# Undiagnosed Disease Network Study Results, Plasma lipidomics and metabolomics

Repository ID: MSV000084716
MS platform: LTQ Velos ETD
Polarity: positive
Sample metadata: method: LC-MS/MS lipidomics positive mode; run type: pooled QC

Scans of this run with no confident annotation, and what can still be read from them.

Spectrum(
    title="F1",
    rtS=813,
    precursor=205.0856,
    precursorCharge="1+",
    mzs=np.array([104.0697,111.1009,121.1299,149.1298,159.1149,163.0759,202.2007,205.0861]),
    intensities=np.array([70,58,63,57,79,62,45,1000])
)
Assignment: Ion formula probably C12H13O3+. A better scan would help confirm this.

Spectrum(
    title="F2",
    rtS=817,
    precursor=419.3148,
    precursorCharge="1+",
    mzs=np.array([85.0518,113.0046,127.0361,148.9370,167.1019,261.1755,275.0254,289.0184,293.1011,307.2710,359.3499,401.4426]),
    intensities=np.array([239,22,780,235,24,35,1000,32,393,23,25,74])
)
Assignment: The ion is C26H43O4+. A better scan would help confirm this. Some main peaks are unassigned, so the spectrum may be mixed.

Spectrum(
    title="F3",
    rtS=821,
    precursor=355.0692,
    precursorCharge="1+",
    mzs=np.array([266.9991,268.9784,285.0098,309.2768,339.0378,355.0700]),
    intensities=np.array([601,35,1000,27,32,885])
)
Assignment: Likely siloxane background ion. Estimated probability 0.95.

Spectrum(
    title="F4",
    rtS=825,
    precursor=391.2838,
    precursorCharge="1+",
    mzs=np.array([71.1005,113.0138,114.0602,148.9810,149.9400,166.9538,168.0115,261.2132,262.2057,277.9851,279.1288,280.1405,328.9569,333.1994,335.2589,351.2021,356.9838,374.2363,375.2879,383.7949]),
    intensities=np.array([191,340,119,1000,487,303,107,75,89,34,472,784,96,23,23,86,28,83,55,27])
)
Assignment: Ion formula probably C24H39O4+. A better scan would help confirm this. Some main peaks are unassigned, so the spectrum may be mixed.

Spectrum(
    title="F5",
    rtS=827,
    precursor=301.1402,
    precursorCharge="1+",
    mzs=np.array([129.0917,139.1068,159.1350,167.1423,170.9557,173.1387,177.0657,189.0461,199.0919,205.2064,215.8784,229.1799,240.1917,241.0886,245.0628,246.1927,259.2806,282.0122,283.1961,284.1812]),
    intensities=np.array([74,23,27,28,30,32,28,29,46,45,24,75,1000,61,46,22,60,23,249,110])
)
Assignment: Ion formula probably C16H22NaO4+. A better scan would help confirm this.

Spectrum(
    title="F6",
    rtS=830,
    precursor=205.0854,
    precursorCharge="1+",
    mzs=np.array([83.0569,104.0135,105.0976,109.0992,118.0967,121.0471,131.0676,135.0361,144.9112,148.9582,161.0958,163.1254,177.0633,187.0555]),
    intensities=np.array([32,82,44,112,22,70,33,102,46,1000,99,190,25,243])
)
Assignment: The ion is C12H13O3+. A better scan would help confirm this. Some main peaks are unassigned, so the spectrum may be mixed.

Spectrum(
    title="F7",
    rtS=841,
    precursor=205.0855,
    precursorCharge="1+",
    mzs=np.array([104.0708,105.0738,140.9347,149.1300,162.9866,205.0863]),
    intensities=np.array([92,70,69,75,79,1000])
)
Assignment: Ion formula probably C12H13O3+. A better scan would help confirm this.

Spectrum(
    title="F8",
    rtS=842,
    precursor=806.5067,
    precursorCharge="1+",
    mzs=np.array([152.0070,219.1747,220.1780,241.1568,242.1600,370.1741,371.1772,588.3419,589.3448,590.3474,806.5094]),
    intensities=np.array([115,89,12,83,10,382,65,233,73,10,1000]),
    annotation=["C3H3N3NaO3+","C15H23O+","","C15H22NaO+","","C18H25N3NaO4+","","","","","precursor"]
)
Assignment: [M+Na]+ of C48H69N3O6; a weak lead is CC(C)Cc1cc(Cn2c(=O)n(Cc3cc(CC(C)C)c(O)c(C(C)(C)C)c3)c(=O)n(Cc3cc(CC(C)C)c(O)c(C(C)(C)C)c3)c2=O)cc(C(C)(C)C)c1O or something close to it. Likely class: Benzene and substituted derivatives. Estimated probability 0.50.
Structure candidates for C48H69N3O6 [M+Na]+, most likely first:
Irganox 3114, CC(C)(C)c1cc(Cn2c(=O)n(Cc3cc(C(C)(C)C)c(O)c(C(C)(C)C)c3)c(=O)n(Cc3cc(C(C)(C)C)c(O)c(C(C)(C)C)c3)c2=O)cc(C(C)(C)C)c1O: 30%
CC(C)Cc1cc(Cn2c(=O)n(Cc3cc(CC(C)C)c(O)c(C(C)(C)C)c3)c(=O)n(Cc3cc(CC(C)C)c(O)c(C(C)(C)C)c3)c2=O)cc(C(C)(C)C)c1O: 3%
not listed: 67%

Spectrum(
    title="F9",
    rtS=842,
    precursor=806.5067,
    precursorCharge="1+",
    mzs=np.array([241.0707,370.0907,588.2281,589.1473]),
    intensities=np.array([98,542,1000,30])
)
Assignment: Ion formula probably C48H69N3NaO6+. A better scan would help confirm this.

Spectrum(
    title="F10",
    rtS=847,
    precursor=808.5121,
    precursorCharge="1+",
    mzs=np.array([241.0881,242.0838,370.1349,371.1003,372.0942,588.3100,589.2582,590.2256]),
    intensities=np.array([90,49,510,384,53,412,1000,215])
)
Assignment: Ion formula probably C48H69N3NaO6+. What was isolated is the M+2 isotope of that ion. Estimated probability 0.71.

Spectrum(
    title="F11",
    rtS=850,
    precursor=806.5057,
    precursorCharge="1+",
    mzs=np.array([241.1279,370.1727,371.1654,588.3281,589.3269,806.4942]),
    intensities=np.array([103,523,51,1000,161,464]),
    annotation=["","C18H25N3NaO4+","C25H23O3+","C34H47NNaO6+","",""]
)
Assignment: Likely formula C48H69N3O6 ([M+Na]+, ion C48H69N3NaO6+). Likely class: Benzene and substituted derivatives. A better scan would help confirm this. Estimated probability 0.75.
Structure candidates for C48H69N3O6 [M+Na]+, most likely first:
Irganox 3114, CC(C)(C)c1cc(Cn2c(=O)n(Cc3cc(C(C)(C)C)c(O)c(C(C)(C)C)c3)c(=O)n(Cc3cc(C(C)(C)C)c(O)c(C(C)(C)C)c3)c2=O)cc(C(C)(C)C)c1O: 30%
not listed: 70%

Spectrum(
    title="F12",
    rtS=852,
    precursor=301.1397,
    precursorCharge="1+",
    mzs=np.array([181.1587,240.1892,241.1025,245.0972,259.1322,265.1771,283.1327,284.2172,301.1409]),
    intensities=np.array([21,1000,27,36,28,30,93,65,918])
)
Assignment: The ion is C16H22NaO4+. Another ion of the same compound would help confirm this.

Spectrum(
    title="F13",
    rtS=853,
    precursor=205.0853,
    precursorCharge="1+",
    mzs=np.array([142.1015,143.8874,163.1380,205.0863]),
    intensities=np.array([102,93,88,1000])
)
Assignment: Ion formula probably C12H13O3+. A better scan would help confirm this.

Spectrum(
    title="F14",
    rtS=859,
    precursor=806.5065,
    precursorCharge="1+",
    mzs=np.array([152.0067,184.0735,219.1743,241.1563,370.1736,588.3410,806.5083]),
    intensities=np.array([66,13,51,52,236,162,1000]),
    annotation=["C3H3N3NaO3+","C10H11NNaO+","C15H23O+","C15H22NaO+","C18H25N3NaO4+","","precursor"]
)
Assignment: [M+Na]+ of C48H69N3O6; a weak lead is CC(C)Cc1cc(Cn2c(=O)n(Cc3cc(CC(C)C)c(O)c(C(C)(C)C)c3)c(=O)n(Cc3cc(CC(C)C)c(O)c(C(C)(C)C)c3)c2=O)cc(C(C)(C)C)c1O or something close to it. Likely class: Benzene and substituted derivatives. Estimated probability 0.51.
Structure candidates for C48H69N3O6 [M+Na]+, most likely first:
Irganox 3114, CC(C)(C)c1cc(Cn2c(=O)n(Cc3cc(C(C)(C)C)c(O)c(C(C)(C)C)c3)c(=O)n(Cc3cc(C(C)(C)C)c(O)c(C(C)(C)C)c3)c2=O)cc(C(C)(C)C)c1O: 30%
CC(C)Cc1cc(Cn2c(=O)n(Cc3cc(CC(C)C)c(O)c(C(C)(C)C)c3)c(=O)n(Cc3cc(CC(C)C)c(O)c(C(C)(C)C)c3)c2=O)cc(C(C)(C)C)c1O: 3%
not listed: 67%

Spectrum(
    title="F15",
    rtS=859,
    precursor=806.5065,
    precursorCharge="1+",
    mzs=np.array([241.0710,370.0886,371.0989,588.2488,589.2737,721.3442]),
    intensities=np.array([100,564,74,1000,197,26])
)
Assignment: Ion formula probably C48H69N3NaO6+. A better scan would help confirm this. Some main peaks are unassigned, so the spectrum may be mixed.

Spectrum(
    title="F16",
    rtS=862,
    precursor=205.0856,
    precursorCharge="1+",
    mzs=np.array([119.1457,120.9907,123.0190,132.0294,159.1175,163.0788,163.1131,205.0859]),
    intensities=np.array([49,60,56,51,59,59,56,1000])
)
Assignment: Ion formula probably C12H13O3+. A better scan would help confirm this.

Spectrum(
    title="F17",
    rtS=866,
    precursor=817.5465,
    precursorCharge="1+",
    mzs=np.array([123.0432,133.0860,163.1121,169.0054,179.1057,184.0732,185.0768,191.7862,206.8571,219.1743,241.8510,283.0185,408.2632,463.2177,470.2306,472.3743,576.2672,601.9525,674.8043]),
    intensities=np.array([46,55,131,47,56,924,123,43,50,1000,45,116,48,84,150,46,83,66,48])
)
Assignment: Fragments with one fitting formula: 163.1121 C11H15O+, 133.0860 C6H13O3+.

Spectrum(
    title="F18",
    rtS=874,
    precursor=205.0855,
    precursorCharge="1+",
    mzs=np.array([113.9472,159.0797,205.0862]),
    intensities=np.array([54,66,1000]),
    annotation=["","C11H11O+ loss of CH2O2","precursor"]
)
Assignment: Ion formula probably C12H13O3+. A better scan would help confirm this. Estimated probability 0.88.
Structure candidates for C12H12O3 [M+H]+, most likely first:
1-(3,5-diacetylphenyl)ethanone, CC(=O)c1cc(C(C)=O)cc(C(C)=O)c1: 27%
1-(6-methoxy-2-methyl-1-benzofuran-3-yl)ethanone, COc1ccc2c(C(C)=O)c(C)oc2c1: 8%
5-ethyl-5,6-dihydrocyclopenta[f][1,3]benzodioxol-7-one, CCC1CC(=O)c2cc3c(cc21)OCO3: 3%
not listed: 62%

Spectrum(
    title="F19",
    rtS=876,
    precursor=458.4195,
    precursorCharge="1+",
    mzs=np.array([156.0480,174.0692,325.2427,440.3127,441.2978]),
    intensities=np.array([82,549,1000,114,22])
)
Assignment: The ion is C27H56NO4+. A better scan would help confirm this. Some main peaks are unassigned, so the spectrum may be mixed.
